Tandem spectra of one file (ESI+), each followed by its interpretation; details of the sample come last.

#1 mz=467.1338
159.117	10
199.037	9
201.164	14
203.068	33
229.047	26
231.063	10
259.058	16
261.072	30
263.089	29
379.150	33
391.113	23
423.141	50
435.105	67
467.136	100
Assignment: By mass alone: 159.117 C12H15+. No confident formula. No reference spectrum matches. Eluted at 4.4 min.

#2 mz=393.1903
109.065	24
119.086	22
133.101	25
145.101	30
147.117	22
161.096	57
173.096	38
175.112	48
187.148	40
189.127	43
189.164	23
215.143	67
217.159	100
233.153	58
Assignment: Likely formula C21H28O7 ([M+H]+, ion C21H29O7+). Confidence 0.76. Eluted at 4.2 min.
Peak assignments: 233.153 C15H21O2+; 217.159 C15H21O+; 215.143 C15H19O+; 189.164 C14H21+; 189.127 C13H17O+; 187.148 C14H19+; 175.112 C12H15O+; 173.096 C12H13O+; 161.096 C11H13O+; 147.117 C11H15+; 145.101 C11H13+; 133.101 C10H13+; 119.086 C9H11+; 109.065 C7H9O+

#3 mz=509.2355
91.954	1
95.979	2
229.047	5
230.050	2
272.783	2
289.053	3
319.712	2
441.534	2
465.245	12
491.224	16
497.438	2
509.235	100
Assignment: Likely formula C24H38O10 ([M+Na]+, ion C24H38NaO10+). Eluted at 4.3 min.

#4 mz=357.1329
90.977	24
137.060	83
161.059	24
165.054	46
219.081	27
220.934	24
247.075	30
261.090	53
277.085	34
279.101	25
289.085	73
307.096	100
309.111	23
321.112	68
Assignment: [M+H]+ of C20H20O6; a weak lead is Balanophonin, COc1cc(C2Oc3c(OC)cc(C=CC=O)cc3C2CO)ccc1O or something close to it. Confidence 0.51. Eluted at 4.2 min.
Peak assignments: 321.112 C20H17O4+ loss of 2 H2O; 307.096 C19H15O4+ loss of CH6O2; 289.085 C19H13O3+ loss of CH8O3; 279.101 C18H15O3+ loss of C2H6O3; 247.075 C17H11O2+; 219.081 C16H11O+; 165.054 C9H9O3+; 161.059 C10H9O2+; 137.060 C8H9O2+
Candidates for C20H20O6 [M+H]+, with the chance of each: Balanophonin, COc1cc(C2Oc3c(OC)cc(C=CC=O)cc3C2CO)ccc1O 39%; COc1cc2c(cc1O)-c1c(OC)cc(C=CC=O)cc1C(CO)C2O 4%; none of these 57%

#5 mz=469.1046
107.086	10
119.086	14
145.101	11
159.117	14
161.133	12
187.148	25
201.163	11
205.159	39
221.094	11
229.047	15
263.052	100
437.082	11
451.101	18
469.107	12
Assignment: By mass alone: 161.133 C12H17+, 159.117 C12H15+, 145.101 C11H13+, 119.086 C9H11+, 107.086 C8H11+. No confident formula. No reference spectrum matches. Eluted at 4.2 min.

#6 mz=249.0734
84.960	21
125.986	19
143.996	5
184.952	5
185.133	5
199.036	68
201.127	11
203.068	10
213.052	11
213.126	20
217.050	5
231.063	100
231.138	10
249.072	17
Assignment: Best ion formula, uncertain: C11H14NaO5+. This ion alone may not settle the call. Confidence 0.87. Eluted at 4.3 min.
Peak assignments: 249.072 C11H14NaO5+ precursor; 231.063 C11H12NaO4+ loss of H2O; 203.068 C10H12NaO3+ loss of CH2O2

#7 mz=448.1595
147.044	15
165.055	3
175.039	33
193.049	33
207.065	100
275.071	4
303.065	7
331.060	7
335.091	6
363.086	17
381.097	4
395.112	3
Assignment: Likely formula C22H22O9 ([M+NH4]+, ion C22H26NO9+). Confidence 0.71. Eluted at 4.3 min.
Peak assignments: 381.097 C21H17O7+ loss of CH9NO2; 363.086 C21H15O6+ loss of CH11NO3; 335.091 C20H15O5+; 331.060 C20H11O5+; 303.065 C19H11O4+; 207.065 C11H11O4+; 193.049 C10H9O4+; 175.039 C10H7O3+; 147.044 C9H7O2+
Candidates for C22H22O9 [M+NH4]+, with the chance of each: COc1cc(C=CC(=O)Oc2c(OC)cc(C=CC(=O)O)cc2OC)cc(OC)c1O 21%; none of these 79%

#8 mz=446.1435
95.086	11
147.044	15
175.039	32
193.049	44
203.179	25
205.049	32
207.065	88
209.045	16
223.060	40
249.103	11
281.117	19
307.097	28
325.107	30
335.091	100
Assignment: Likely formula C22H20O9 ([M+NH4]+, ion C22H24NO9+). Confidence 0.91. Eluted at 4.2 min.
Peak assignments: 325.107 C19H17O5+; 307.097 C19H15O4+; 281.117 C18H17O3+; 223.060 C11H11O5+; 209.045 C10H9O5+; 207.065 C11H11O4+; 205.049 C11H9O4+; 193.049 C10H9O4+; 175.039 C10H7O3+; 147.044 C9H7O2+; 95.086 C7H11+

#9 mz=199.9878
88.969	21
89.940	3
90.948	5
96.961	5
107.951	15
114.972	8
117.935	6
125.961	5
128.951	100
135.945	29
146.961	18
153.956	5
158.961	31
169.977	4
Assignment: Reads as inorganic or metal-containing ion. Confidence 0.80. Eluted at 4.2 min.

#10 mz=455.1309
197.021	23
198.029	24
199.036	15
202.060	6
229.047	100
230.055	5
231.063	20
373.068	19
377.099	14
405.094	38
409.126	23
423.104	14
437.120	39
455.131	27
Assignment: Best ion formula, uncertain: C22H24NaO9+. Confidence 0.66. Eluted at 4.3 min.
Peak assignments: 455.131 C22H24NaO9+ precursor; 437.120 C22H22NaO8+ loss of H2O; 423.104 C21H20NaO8+ loss of CH4O; 409.126 C21H22NaO7+ loss of CH2O2; 377.099 C20H18NaO6+ loss of C2H6O3; 231.063 C11H12NaO4+; 229.047 C11H10NaO4+; 199.036 C10H8NaO3+; 198.029 C10H7NaO3+•; 197.021 C10H6NaO3+

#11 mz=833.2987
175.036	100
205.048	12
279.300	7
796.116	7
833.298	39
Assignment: Likely formula C42H50O16 ([M+Na]+, ion C42H50NaO16+). A better scan would help confirm this. Confidence 0.79. Eluted at 4.2 min.
Peak assignments: 833.298 C42H50NaO16+ precursor; 205.048 C9H10NaO4+; 175.036 C8H8NaO3+
Candidates for C42H50O16 [M+Na]+, with the chance of each: COc1cc(C(O)C(CO)Oc2c(OC)cc(C3OCC4C(c5cc(OC)c(OC(CO)C(O)c6ccc(O)c(OC)c6)c(OC)c5)OCC34)cc2OC)ccc1O 16%; COc1cc(C(O)C(CO)Oc2ccc(C(O)C(CO)Oc3c(OC)cc(C4OCC5C(c6cc(OC)c(O)c(OC)c6)OCC45)cc3OC)cc2OC)ccc1O 4%; COc1cc(C(O)C(CO)Oc2c(OC)cc(C(O)C(CO)Oc3c(OC)cc(C4Oc5c(OC)cc(C=CCO)cc5C4CO)cc3OC)cc2OC)ccc1O 3%; COc1cc(C(O)C(CO)Oc2c(OC)cc(C3OCC4C(c5cc(OC)c(OC(CO)C(O)c6cccc(O)c6OC)c(OC)c5)OCC34)cc2OC)ccc1O 3%; none of these 74%

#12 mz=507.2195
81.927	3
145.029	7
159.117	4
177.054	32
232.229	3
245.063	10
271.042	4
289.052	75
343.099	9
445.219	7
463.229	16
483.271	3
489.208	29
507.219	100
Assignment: Ion formula C24H36NaO10+; adduct and structure open. A better scan would help confirm this. Eluted at 4.3 min.

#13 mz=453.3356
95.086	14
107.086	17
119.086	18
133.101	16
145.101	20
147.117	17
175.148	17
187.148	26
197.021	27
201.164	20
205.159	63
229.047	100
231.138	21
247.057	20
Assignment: Ion formula C30H45O3+; adduct and structure open. Likely class: Prenol lipids. Confidence 1.00. Eluted at 4.0 min.
Peak assignments: 231.138 C15H19O2+; 205.159 C14H21O+; 201.164 C15H21+; 187.148 C14H19+; 175.148 C13H19+; 147.117 C11H15+; 145.101 C11H13+; 133.101 C10H13+; 119.086 C9H11+; 107.086 C8H11+; 95.086 C7H11+

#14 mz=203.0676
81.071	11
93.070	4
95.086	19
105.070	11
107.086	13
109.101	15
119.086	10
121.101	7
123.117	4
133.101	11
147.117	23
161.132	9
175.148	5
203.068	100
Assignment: Ion formula C10H12NaO3+; adduct and structure open. Eluted at 4.4 min.

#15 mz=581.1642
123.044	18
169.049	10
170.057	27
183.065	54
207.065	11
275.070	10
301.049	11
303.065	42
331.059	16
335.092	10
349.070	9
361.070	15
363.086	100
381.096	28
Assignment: Best ion formula, uncertain: C30H29O12+. Confidence 0.74. Eluted at 4.4 min.
Peak assignments: 381.096 C21H17O7+; 363.086 C21H15O6+; 361.070 C21H13O6+; 349.070 C20H13O6+; 335.092 C20H15O5+; 303.065 C19H11O4+; 275.070 C18H11O3+; 207.065 C11H11O4+; 183.065 C9H11O4+; 170.057 C8H10O4+•; 169.049 C8H9O4+; 123.044 C7H7O2+

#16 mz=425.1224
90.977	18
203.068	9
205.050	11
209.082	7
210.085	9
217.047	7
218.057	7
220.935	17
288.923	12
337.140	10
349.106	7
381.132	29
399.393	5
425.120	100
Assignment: Best ion formula, uncertain: C21H22NaO8+. Confidence 0.59. Eluted at 4.5 min.
Peak assignments: 425.120 C21H22NaO8+ precursor; 381.132 C20H22NaO6+ loss of CO2; 349.106 C19H18NaO5+ loss of C2H4O3; 337.140 C19H22NaO4+ loss of C2O4; 218.057 C12H10O4+•; 217.047 C10H10NaO4+; 209.082 C11H13O4+; 205.050 C11H9O4+; 203.068 C10H12NaO3+

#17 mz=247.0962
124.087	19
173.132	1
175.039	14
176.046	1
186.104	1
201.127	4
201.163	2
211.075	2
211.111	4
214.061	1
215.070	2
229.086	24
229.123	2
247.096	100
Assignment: [M+H]+ of C14H14O4; best candidate, uncertain: Marmesin, CC(C)(O)C1Cc2cc3ccc(=O)oc3cc2O1. Likely class: Coumarins and derivatives. Confidence 0.57. Eluted at 4.0 min.
Peak assignments: 247.096 C14H15O4+ precursor; 229.086 C14H13O3+ loss of H2O; 215.070 C13H11O3+ loss of CH4O; 211.075 C14H11O2+ loss of 2 H2O; 175.039 C10H7O3+ loss of C4H8O
Candidates for C14H14O4 [M+H]+, with the chance of each: Marmesin, CC(C)(O)C1Cc2cc3ccc(=O)oc3cc2O1 57%; Aegelinol, CC1(C)Oc2cc3oc(=O)ccc3cc2CC1O 7%; CC1(C)Oc2ccc3oc(=O)ccc3c2CC1O 3%; none of these 33%

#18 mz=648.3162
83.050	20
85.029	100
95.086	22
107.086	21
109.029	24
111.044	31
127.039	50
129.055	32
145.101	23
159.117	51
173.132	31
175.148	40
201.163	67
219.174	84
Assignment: Tentative formulas, best first: C37H46NO9+ 0.54. If C37H46NO9+: fragments: 219.174 C15H23O+, 201.163 C15H21+, 175.148 C13H19+, 173.132 C13H17+, 159.117 C12H15+, 145.101 C11H13+, 129.055 C6H9O3+, 127.039 C6H7O3+, 111.044 C6H7O2+, 109.029 C6H5O2+, 107.086 C8H11+, 95.086 C7H11+, 85.029 C4H5O2+, 83.050 C5H7O+. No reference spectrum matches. Eluted at 4.0 min.

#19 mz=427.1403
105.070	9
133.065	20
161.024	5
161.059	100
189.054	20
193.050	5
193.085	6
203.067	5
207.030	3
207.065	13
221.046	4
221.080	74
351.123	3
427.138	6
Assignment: By mass alone: 133.065 C9H9O+, 105.070 C8H9+. No confident formula. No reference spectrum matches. Eluted at 4.3 min.

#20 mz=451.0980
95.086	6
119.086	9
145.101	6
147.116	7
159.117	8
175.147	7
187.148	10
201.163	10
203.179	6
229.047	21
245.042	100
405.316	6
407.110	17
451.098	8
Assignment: Likely formula C22H20O9 ([M+Na]+, ion C22H20NaO9+). Confidence 0.85. Eluted at 4.1 min.
Peak assignments: 451.098 C22H20NaO9+ precursor; 407.110 C21H20NaO7+ loss of CO2; 245.042 C11H10NaO5+; 229.047 C11H10NaO4+; 159.117 C12H15+; 147.116 C11H15+; 145.101 C11H13+; 119.086 C9H11+; 95.086 C7H11+

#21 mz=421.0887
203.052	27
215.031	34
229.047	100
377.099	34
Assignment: Best ion formula, uncertain: C21H18NaO8+. This ion alone may not settle the call. Confidence 0.84. Eluted at 4.1 min.
Peak assignments: 377.099 C20H18NaO6+ loss of CO2; 229.047 C11H10NaO4+; 215.031 C10H8NaO4+

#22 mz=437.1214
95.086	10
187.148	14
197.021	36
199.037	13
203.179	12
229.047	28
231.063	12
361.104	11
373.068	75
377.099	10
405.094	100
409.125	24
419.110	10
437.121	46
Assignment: Likely formula C22H22O8 ([M+Na]+, ion C22H22NaO8+). Confidence 0.89. Eluted at 4.3 min.
Peak assignments: 437.121 C22H22NaO8+ precursor; 419.110 C22H20NaO7+ loss of H2O; 409.125 C21H22NaO7+ loss of CO; 405.094 C21H18NaO7+ loss of CH4O; 377.099 C20H18NaO6+ loss of C2H4O2; 361.104 C20H18NaO5+ loss of C2H4O3; 231.063 C11H12NaO4+; 229.047 C11H10NaO4+; 199.037 C10H8NaO3+; 197.021 C10H6NaO3+; 187.148 C14H19+; 95.086 C7H11+

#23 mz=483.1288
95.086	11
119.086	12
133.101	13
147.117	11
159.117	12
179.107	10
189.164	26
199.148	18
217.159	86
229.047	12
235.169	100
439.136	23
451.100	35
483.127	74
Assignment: By mass alone: 159.117 C12H15+, 147.117 C11H15+, 133.101 C10H13+, 119.086 C9H11+, 95.086 C7H11+. No confident formula. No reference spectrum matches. Eluted at 4.4 min.

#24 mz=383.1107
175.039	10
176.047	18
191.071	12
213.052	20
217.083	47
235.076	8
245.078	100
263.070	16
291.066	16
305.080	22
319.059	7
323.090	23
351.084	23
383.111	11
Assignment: Best ion formula, uncertain: C21H19O7+. A better scan would help confirm this. Much of the strong signal is not assigned to this ion. Eluted at 4.3 min.

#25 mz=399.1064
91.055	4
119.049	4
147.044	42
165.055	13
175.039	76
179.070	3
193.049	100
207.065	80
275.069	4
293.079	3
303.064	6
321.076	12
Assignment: Best ion formula, uncertain: C21H19O8+. Confidence 0.54. Eluted at 4.1 min.
Peak assignments: 321.076 C19H13O5+ loss of C2H6O3; 207.065 C11H11O4+; 193.049 C10H9O4+; 175.039 C10H7O3+; 165.055 C9H9O3+; 147.044 C9H7O2+; 119.049 C8H7O+

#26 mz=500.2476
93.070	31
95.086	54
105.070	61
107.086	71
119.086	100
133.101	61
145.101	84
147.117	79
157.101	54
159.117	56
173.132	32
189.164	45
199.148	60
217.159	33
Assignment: Best ion formula, uncertain: C24H38NO10+. Confidence 0.69. Eluted at 4.4 min.
Peak assignments: 217.159 C15H21O+; 199.148 C15H19+; 189.164 C14H21+; 173.132 C13H17+; 159.117 C12H15+; 157.101 C12H13+; 147.117 C11H15+; 145.101 C11H13+; 133.101 C10H13+; 119.086 C9H11+; 107.086 C8H11+; 105.070 C8H9+; 95.086 C7H11+; 93.070 C7H9+

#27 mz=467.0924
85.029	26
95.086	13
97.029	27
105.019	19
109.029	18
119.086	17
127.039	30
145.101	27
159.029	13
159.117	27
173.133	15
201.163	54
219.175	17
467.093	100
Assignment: By mass alone: 173.133 C13H17+, 159.117 C12H15+, 159.029 C6H7O5+, 145.101 C11H13+, 119.086 C9H11+, 109.029 C6H5O2+, 105.019 C3H5O4+, 97.029 C5H5O2+, 95.086 C7H11+, 85.029 C4H5O2+. No confident formula. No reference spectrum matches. Eluted at 4.3 min.

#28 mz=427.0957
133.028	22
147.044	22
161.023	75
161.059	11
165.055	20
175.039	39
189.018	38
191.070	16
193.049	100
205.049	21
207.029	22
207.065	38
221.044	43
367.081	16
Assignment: Tentative formulas, best first: C21H19N2O6S+ 0.61. If right, neutral C21H18N2O6S, [M+H]+. If C21H19N2O6S+: fragments: 221.044 C11H9O5+, 207.065 C11H11O4+, 207.029 C10H7O5+, 205.049 C11H9O4+, 193.049 C10H9O4+, 191.070 C11H11O3+, 175.039 C10H7O3+, 165.055 C9H9O3+, 161.059 C10H9O2+, 161.023 C9H5O3+, 147.044 C9H7O2+, 133.028 C8H5O2+. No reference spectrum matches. Eluted at 4.4 min.

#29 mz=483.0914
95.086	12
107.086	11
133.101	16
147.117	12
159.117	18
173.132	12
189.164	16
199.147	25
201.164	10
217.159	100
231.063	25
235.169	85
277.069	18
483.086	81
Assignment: By mass alone: 173.132 C13H17+, 159.117 C12H15+, 147.117 C11H15+, 133.101 C10H13+, 107.086 C8H11+, 95.086 C7H11+. No confident formula. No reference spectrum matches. Eluted at 4.2 min.

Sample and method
Source: Stachytarpheta cayennensis
Instrument: Q Exactive
Latitude and longitude as deposited: 21.62 N, 158.01 W
Extract: methanol-water (4:1)
Material: plant
Method: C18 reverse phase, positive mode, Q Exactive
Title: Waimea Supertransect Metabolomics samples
